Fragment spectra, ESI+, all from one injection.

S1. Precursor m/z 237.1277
peak_mz:237.128, RelativeIntensity:100.0, id:precursor
peak_mz:222.141, RelativeIntensity:5.2
peak_mz:222.105, RelativeIntensity:4.9, id:C16H14O+•
peak_mz:219.175, RelativeIntensity:3.0
peak_mz:209.133, RelativeIntensity:5.4, id:C16H17+ (loss of CO)
peak_mz:209.095, RelativeIntensity:2.8, id:C15H13O+ (loss of C2H4)
peak_mz:208.124, RelativeIntensity:3.0, id:C16H16+•
peak_mz:207.117, RelativeIntensity:4.3, id:C16H15+ (loss of CH2O)
peak_mz:201.164, RelativeIntensity:2.4
peak_mz:195.117, RelativeIntensity:17.6, id:C15H15+ (loss of C2H2O)
peak_mz:194.108, RelativeIntensity:3.2, id:C15H14+•
peak_mz:191.179, RelativeIntensity:11.1
peak_mz:181.101, RelativeIntensity:2.4, id:C14H13+ (loss of C3H4O)
peak_mz:177.163, RelativeIntensity:2.3
peak_mz:149.133, RelativeIntensity:2.5
peak_mz:135.117, RelativeIntensity:5.2
peak_mz:121.101, RelativeIntensity:4.3, id:C9H13+
peak_mz:109.101, RelativeIntensity:4.1
peak_mz:107.086, RelativeIntensity:3.1, id:C8H11+
peak_mz:95.086, RelativeIntensity:6.0, id:C7H11+
peak_mz:83.086, RelativeIntensity:2.4, id:C6H11+
peak_mz:81.070, RelativeIntensity:3.5, id:C6H9+
Identity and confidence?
Tentative composition C17H17O+. Estimated probability 0.77. RT 382 s.

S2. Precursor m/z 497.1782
peak_mz:497.178, RelativeIntensity:100.0, id:precursor
peak_mz:482.948, RelativeIntensity:4.8
peak_mz:375.141, RelativeIntensity:12.8, id:C18H24NaO7+
peak_mz:277.069, RelativeIntensity:24.4, id:C12H14NaO6+
peak_mz:254.912, RelativeIntensity:4.1
peak_mz:243.101, RelativeIntensity:6.9, id:C15H15O3+
peak_mz:233.079, RelativeIntensity:65.5, id:C11H14NaO4+
peak_mz:233.057, RelativeIntensity:2.4
peak_mz:190.167, RelativeIntensity:3.4
peak_mz:85.934, RelativeIntensity:3.2
peak_mz:74.915, RelativeIntensity:2.8
Annotation?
Tentative composition C25H30NaO9+. Estimated probability 0.80. RT 394 s.

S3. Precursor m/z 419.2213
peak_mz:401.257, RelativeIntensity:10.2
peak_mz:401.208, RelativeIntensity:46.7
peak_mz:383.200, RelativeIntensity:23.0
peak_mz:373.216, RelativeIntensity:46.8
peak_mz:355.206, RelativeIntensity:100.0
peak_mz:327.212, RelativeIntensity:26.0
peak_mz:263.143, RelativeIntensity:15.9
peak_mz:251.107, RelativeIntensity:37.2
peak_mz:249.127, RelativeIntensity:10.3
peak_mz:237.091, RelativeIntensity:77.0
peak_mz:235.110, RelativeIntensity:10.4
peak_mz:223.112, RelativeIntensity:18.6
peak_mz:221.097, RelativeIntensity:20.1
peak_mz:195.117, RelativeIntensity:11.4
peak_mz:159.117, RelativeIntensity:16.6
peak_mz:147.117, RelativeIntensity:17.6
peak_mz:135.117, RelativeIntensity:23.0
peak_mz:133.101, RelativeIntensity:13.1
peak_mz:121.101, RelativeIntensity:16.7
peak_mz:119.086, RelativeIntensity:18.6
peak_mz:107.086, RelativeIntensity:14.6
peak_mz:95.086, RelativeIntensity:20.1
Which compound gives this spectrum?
Candidate ion formulas, none certain: C27H31O4+ 0.76; C19H35N2O6S+ 0.24. If C27H31O4+: fragment formulas: 383.200 C27H27O2+, 373.216 C26H29O2+, 355.206 C26H27O+, 327.212 C25H27+, 263.143 C19H19O+, 251.107 C17H15O2+, 249.127 C18H17O+, 237.091 C16H13O2+, 223.112 C16H15O+, 221.097 C16H13O+, 195.117 C15H15+, 159.117 C12H15+, 147.117 C11H15+, 135.117 C10H15+, 133.101 C10H13+, 121.101 C9H13+, 119.086 C9H11+, 107.086 C8H11+, 95.086 C7H11+. Precursor loses 2 H2O to 383.200, CH2O2 to 373.216, CH2O2 + H2O to 355.206. RT 390 s.

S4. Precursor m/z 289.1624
peak_mz:289.161, RelativeIntensity:100.0, id:precursor
peak_mz:274.139, RelativeIntensity:7.3, id:C17H22OS+•
peak_mz:272.159, RelativeIntensity:11.6, id:C18H24S+•
peak_mz:271.170, RelativeIntensity:1.9
peak_mz:226.172, RelativeIntensity:20.5, id:C17H22+•
peak_mz:219.117, RelativeIntensity:1.5
peak_mz:205.069, RelativeIntensity:2.0, id:C12H13OS+ (loss of C6H12)
peak_mz:203.053, RelativeIntensity:5.4, id:C12H11OS+ (loss of C6H14)
peak_mz:201.073, RelativeIntensity:12.1, id:C13H13S+ (loss of C5H12O)
peak_mz:171.080, RelativeIntensity:3.1, id:C12H11O+
peak_mz:156.093, RelativeIntensity:2.0
peak_mz:155.086, RelativeIntensity:46.6, id:C12H11+
peak_mz:147.117, RelativeIntensity:2.0, id:C11H15+
peak_mz:142.077, RelativeIntensity:3.0
peak_mz:135.117, RelativeIntensity:1.5
peak_mz:133.101, RelativeIntensity:1.9, id:C10H13+
peak_mz:123.117, RelativeIntensity:1.4
peak_mz:109.101, RelativeIntensity:2.8, id:C8H13+
peak_mz:95.085, RelativeIntensity:2.3, id:C7H11+
peak_mz:81.070, RelativeIntensity:1.8
peak_mz:69.070, RelativeIntensity:1.7
Best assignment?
Tentative composition C18H25OS+. Another ion of the same compound would help confirm this. Estimated probability 0.59. RT 394 s.

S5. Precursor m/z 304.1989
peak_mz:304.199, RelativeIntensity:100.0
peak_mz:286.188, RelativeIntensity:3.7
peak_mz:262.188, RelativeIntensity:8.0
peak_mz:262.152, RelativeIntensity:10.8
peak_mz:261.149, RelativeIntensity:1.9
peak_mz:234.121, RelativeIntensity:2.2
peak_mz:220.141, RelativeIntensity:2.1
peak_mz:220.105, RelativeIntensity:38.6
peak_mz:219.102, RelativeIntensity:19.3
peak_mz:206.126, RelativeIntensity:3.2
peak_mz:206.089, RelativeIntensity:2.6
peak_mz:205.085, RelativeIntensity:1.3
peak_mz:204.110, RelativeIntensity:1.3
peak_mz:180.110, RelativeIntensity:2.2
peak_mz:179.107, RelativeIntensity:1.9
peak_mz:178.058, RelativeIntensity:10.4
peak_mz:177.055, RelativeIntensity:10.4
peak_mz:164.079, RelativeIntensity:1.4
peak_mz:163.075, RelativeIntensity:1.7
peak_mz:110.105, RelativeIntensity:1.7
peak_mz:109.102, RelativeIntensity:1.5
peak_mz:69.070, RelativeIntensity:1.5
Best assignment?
Precursor loses C2H2O to 262.188, C3H6 to 262.152. RT 373 s.

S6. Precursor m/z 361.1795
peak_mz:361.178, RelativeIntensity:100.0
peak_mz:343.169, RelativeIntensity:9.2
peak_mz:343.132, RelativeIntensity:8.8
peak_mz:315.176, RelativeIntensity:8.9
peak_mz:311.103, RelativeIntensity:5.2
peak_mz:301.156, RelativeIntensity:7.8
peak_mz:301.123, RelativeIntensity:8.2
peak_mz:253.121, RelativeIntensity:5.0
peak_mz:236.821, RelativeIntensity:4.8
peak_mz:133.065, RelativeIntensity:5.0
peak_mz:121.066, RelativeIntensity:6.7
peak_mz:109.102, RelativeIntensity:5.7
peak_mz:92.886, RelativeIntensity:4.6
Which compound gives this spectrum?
Tentative composition C24H25O3+. RT 358 s.

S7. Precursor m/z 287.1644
peak_mz:287.166, RelativeIntensity:100.0, id:precursor
peak_mz:272.143, RelativeIntensity:2.1
peak_mz:269.192, RelativeIntensity:7.5
peak_mz:245.118, RelativeIntensity:2.0, id:C15H17O3+ (loss of C3H6)
peak_mz:229.160, RelativeIntensity:2.5
peak_mz:227.143, RelativeIntensity:5.1, id:C16H19O+ (loss of C2H4O2)
peak_mz:217.123, RelativeIntensity:2.9, id:C14H17O2+ (loss of C4H6O)
peak_mz:213.127, RelativeIntensity:3.8, id:C15H17O+ (loss of C3H6O2)
peak_mz:203.143, RelativeIntensity:1.6, id:C14H19O+ (loss of C4H4O2)
peak_mz:203.107, RelativeIntensity:2.7, id:C13H15O2+ (loss of C5H8O)
peak_mz:201.128, RelativeIntensity:1.6, id:C14H17O+ (loss of C4H6O2)
peak_mz:189.128, RelativeIntensity:1.5
peak_mz:187.112, RelativeIntensity:2.9, id:C13H15O+
peak_mz:185.096, RelativeIntensity:1.6, id:C13H13O+
peak_mz:175.112, RelativeIntensity:1.4, id:C12H15O+
peak_mz:173.097, RelativeIntensity:2.3
peak_mz:171.081, RelativeIntensity:1.5, id:C12H11O+
peak_mz:163.076, RelativeIntensity:1.7, id:C10H11O2+
peak_mz:161.097, RelativeIntensity:1.7, id:C11H13O+
peak_mz:149.097, RelativeIntensity:1.9, id:C10H13O+
peak_mz:123.117, RelativeIntensity:1.8, id:C9H15+
peak_mz:69.070, RelativeIntensity:1.5, id:C5H9+
Best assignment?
Tentative composition C18H23O3+. Estimated probability 0.84. RT 384 s.

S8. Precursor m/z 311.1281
peak_mz:311.128, RelativeIntensity:100.0, id:precursor
peak_mz:293.190, RelativeIntensity:5.5
peak_mz:293.154, RelativeIntensity:4.9
peak_mz:293.122, RelativeIntensity:1.5
peak_mz:269.118, RelativeIntensity:2.2, id:C17H17O3+ (loss of C2H2O)
peak_mz:269.081, RelativeIntensity:6.1, id:C16H13O4+ (loss of C3H6)
peak_mz:267.175, RelativeIntensity:1.5
peak_mz:265.195, RelativeIntensity:2.7
peak_mz:265.159, RelativeIntensity:3.2
peak_mz:255.065, RelativeIntensity:18.0, id:C15H11O4+ (loss of C4H8)
peak_mz:251.180, RelativeIntensity:1.6
peak_mz:251.143, RelativeIntensity:2.9
peak_mz:251.108, RelativeIntensity:1.4
peak_mz:227.071, RelativeIntensity:1.7, id:C14H11O3+ (loss of C5H8O)
peak_mz:225.127, RelativeIntensity:2.3, id:C16H17O+ (loss of C3H2O3)
peak_mz:223.112, RelativeIntensity:2.1, id:C16H15O+ (loss of C3H4O3)
peak_mz:195.116, RelativeIntensity:1.4, id:C15H15+
peak_mz:185.096, RelativeIntensity:1.9, id:C13H13O+
peak_mz:183.118, RelativeIntensity:1.4, id:C14H15+
peak_mz:173.096, RelativeIntensity:1.4, id:C12H13O+
peak_mz:135.080, RelativeIntensity:2.2, id:C9H11O+
peak_mz:81.070, RelativeIntensity:1.6, id:C6H9+
Identity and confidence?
Ion C19H19O4+, likely [M+H]+ of C19H18O4; structure open. Estimated probability 0.71. RT 369 s.
Candidates for C19H18O4 [M+H]+, with the chance of each: Moracin C, CC(C)=CCc1c(O)cc(-c2cc3ccc(O)cc3o2)cc1O: 0.10 | CC(C)=CCc1c(O)ccc2cc(-c3cc(O)cc(O)c3)oc12: 0.03 | none of these: 0.87

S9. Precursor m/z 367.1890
peak_mz:367.188, RelativeIntensity:100.0, id:precursor
peak_mz:349.216, RelativeIntensity:13.3
peak_mz:349.181, RelativeIntensity:5.3
peak_mz:331.204, RelativeIntensity:3.4
peak_mz:321.221, RelativeIntensity:11.1
peak_mz:307.205, RelativeIntensity:4.7
peak_mz:307.170, RelativeIntensity:5.5, id:C21H23O2+ (loss of H5NaO2)
peak_mz:307.134, RelativeIntensity:2.9
peak_mz:199.112, RelativeIntensity:3.2, id:C14H15O+
peak_mz:193.101, RelativeIntensity:2.7, id:C15H13+
peak_mz:161.096, RelativeIntensity:2.8, id:C11H13O+
peak_mz:147.117, RelativeIntensity:4.8, id:C11H15+
peak_mz:135.081, RelativeIntensity:2.4, id:C9H11O+
peak_mz:133.101, RelativeIntensity:5.7, id:C10H13+
peak_mz:133.064, RelativeIntensity:2.4
peak_mz:131.085, RelativeIntensity:3.0, id:C10H11+
peak_mz:119.086, RelativeIntensity:10.7, id:C9H11+
peak_mz:107.085, RelativeIntensity:2.7, id:C8H11+
peak_mz:95.085, RelativeIntensity:3.0, id:C7H11+
peak_mz:69.070, RelativeIntensity:2.2, id:C5H9+
Which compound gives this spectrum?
Tentative composition C21H28NaO4+. Another ion of the same compound would help confirm this. Estimated probability 0.88. RT 372 s.

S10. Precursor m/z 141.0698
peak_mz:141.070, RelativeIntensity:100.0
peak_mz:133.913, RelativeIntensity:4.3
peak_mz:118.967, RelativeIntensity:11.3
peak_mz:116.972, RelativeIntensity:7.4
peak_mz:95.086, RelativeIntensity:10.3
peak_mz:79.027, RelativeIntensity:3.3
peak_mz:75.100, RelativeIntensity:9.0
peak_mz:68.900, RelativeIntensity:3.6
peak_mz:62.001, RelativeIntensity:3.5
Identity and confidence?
Tentative composition C11H9+. Possibly formed in the source. RT 363 s.

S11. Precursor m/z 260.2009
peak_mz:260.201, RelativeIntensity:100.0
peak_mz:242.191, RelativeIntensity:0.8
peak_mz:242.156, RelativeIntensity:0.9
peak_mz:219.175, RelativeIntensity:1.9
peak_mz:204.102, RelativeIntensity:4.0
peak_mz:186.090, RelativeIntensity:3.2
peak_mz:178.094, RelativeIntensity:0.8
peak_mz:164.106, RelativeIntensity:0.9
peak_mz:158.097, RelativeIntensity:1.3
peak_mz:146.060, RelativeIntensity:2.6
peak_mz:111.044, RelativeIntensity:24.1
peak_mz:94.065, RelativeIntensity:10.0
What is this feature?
Tentative composition C17H26NO+. RT 360 s.

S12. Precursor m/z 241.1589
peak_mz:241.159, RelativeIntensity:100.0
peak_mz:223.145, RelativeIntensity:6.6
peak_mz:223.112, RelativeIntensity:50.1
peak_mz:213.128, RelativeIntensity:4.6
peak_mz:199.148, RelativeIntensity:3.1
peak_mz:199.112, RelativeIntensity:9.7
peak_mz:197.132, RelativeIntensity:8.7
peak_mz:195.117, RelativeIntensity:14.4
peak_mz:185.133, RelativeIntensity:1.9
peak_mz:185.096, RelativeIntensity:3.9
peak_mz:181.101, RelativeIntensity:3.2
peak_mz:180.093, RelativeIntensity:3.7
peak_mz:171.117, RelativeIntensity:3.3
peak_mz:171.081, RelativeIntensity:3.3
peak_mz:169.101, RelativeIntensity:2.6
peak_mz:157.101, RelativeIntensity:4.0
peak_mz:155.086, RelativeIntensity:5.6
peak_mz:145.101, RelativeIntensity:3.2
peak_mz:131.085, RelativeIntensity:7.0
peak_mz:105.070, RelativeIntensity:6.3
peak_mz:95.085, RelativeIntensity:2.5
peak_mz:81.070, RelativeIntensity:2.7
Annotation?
The ion is C17H21O+. RT 368 s.

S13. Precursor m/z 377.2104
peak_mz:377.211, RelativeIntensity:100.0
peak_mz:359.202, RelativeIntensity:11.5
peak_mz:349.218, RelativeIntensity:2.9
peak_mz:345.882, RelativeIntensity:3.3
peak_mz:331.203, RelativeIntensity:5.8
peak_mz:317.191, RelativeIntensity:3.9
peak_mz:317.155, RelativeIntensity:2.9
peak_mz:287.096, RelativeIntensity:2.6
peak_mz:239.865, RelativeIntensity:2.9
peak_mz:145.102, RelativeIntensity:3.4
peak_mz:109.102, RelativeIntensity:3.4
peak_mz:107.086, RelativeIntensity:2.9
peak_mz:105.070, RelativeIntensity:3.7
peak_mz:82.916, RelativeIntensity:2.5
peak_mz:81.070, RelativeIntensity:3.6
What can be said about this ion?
Low-mass fragments fit 107.086 C8H11+, 105.070 C8H9+, 81.070 C6H9+. RT 379 s.

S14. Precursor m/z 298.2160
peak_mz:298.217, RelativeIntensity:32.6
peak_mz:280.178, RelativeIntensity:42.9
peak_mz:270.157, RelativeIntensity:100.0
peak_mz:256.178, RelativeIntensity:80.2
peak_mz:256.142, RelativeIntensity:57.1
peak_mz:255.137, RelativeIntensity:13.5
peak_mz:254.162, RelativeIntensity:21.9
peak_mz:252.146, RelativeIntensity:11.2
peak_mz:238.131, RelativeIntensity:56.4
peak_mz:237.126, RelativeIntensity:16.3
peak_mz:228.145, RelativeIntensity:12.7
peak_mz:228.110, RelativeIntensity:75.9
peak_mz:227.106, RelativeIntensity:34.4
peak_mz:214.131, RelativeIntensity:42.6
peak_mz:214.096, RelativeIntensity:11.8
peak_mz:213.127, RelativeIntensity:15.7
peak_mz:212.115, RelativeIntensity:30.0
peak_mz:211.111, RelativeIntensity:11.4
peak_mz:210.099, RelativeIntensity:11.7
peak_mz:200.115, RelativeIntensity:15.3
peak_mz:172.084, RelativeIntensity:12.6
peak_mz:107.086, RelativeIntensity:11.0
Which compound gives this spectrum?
Tentative composition C20H28NO+. A better scan would help confirm this. Some main peaks are unassigned, so the spectrum may be mixed. RT 373 s.

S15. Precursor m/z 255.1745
peak_mz:255.174, RelativeIntensity:100.0, id:precursor
peak_mz:237.163, RelativeIntensity:5.9, id:C18H21+ (loss of H2O)
peak_mz:237.128, RelativeIntensity:12.1
peak_mz:226.135, RelativeIntensity:3.0, id:C16H18O+•
peak_mz:213.164, RelativeIntensity:2.0, id:C16H21+ (loss of C2H2O)
peak_mz:213.127, RelativeIntensity:5.7, id:C15H17O+ (loss of C3H6)
peak_mz:213.092, RelativeIntensity:3.5
peak_mz:211.148, RelativeIntensity:2.2, id:C16H19+ (loss of C2H4O)
peak_mz:209.133, RelativeIntensity:3.2, id:C16H17+ (loss of C2H6O)
peak_mz:199.148, RelativeIntensity:2.0, id:C15H19+ (loss of C3H4O)
peak_mz:199.112, RelativeIntensity:3.0, id:C14H15O+ (loss of C4H8)
peak_mz:197.132, RelativeIntensity:2.0, id:C15H17+ (loss of C3H6O)
peak_mz:195.117, RelativeIntensity:2.2, id:C15H15+ (loss of C3H8O)
peak_mz:185.132, RelativeIntensity:1.8, id:C14H17+ (loss of C4H6O)
peak_mz:173.096, RelativeIntensity:2.0, id:C12H13O+ (loss of C6H10)
peak_mz:171.118, RelativeIntensity:3.6, id:C13H15+ (loss of C5H8O)
peak_mz:159.117, RelativeIntensity:2.2, id:C12H15+ (loss of C6H8O)
peak_mz:157.101, RelativeIntensity:2.3, id:C12H13+ (loss of C6H10O)
peak_mz:155.085, RelativeIntensity:2.5, id:C12H11+
peak_mz:145.101, RelativeIntensity:9.6, id:C11H13+
peak_mz:119.086, RelativeIntensity:23.2, id:C9H11+
peak_mz:95.085, RelativeIntensity:1.7, id:C7H11+
What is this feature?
Tentative composition C18H23O+. Estimated probability 0.89. RT 389 s.

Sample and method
Source given for the study: environmental samples
Acquired on: Q Exactive
Study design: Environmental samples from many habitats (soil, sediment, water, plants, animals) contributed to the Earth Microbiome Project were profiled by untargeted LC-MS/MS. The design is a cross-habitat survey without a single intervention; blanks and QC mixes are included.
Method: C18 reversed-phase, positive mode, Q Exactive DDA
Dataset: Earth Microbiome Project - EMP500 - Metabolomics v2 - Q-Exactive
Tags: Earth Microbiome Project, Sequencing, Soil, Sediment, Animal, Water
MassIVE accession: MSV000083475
